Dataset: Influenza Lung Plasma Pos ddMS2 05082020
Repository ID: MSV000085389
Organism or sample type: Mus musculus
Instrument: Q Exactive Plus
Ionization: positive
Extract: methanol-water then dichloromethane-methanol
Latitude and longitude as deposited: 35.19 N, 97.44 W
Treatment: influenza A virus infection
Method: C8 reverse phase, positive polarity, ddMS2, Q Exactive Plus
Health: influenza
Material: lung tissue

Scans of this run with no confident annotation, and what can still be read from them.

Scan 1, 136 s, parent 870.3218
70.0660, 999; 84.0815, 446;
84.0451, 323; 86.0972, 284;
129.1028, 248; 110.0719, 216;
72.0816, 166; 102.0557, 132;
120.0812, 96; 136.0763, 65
Low-mass fragments fit 120.0812 C8H10N+, 110.0719 C5H8N3+, 102.0557 C4H8NO2+, 86.0972 C5H12N+, 84.0815 C5H10N+, 84.0451 C4H6NO+, 72.0816 C4H10N+, 70.0660 C4H8N+.

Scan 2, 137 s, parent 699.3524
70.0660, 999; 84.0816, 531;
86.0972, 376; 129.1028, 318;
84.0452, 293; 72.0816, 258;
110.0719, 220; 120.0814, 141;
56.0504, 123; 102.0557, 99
Low-mass fragments fit 120.0814 C8H10N+, 110.0719 C5H8N3+, 102.0557 C4H8NO2+, 86.0972 C5H12N+, 84.0816 C5H10N+, 84.0452 C4H6NO+, 72.0816 C4H10N+, 70.0660 C4H8N+, 56.0504 C3H6N+.

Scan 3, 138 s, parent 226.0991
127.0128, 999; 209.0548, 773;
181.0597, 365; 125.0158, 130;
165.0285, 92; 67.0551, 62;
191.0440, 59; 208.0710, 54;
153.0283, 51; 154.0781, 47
Best ion formula, uncertain: C12H17ClNO+. A better scan would help confirm this. Some main peaks are unassigned, so the spectrum may be mixed.

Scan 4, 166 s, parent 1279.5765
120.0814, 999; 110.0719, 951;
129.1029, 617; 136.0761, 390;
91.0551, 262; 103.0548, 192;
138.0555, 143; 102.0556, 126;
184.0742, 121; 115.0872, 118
Low-mass fragments fit 129.1029 C6H13N2O+, 120.0814 C8H10N+, 115.0872 C5H11N2O+, 110.0719 C5H8N3+, 103.0548 C8H7+, 102.0556 C4H8NO2+, 91.0551 C7H7+.

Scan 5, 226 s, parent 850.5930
184.0739, 999 C5H15NO4P+; 86.0971, 344 C5H12N+;
125.0004, 223 C2H6O4P+; 60.0816, 50 C3H10N+;
850.5956, 41 C48H85NO9P+ precursor; 71.0738, 38;
104.1074, 33; 98.9848, 32;
832.5694, 13; 91.0550, 12
A weak lead: PC 40:6;O, C48H84NO9P, [M+H]+.

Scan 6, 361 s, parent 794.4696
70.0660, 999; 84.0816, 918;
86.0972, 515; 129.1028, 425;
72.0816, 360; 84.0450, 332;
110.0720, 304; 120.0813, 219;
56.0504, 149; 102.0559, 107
Low-mass fragments fit 120.0813 C8H10N+, 110.0720 C5H8N3+, 102.0559 C4H8NO2+, 86.0972 C5H12N+, 84.0816 C5H10N+, 84.0450 C4H6NO+, 72.0816 C4H10N+, 70.0660 C4H8N+, 56.0504 C3H6N+.
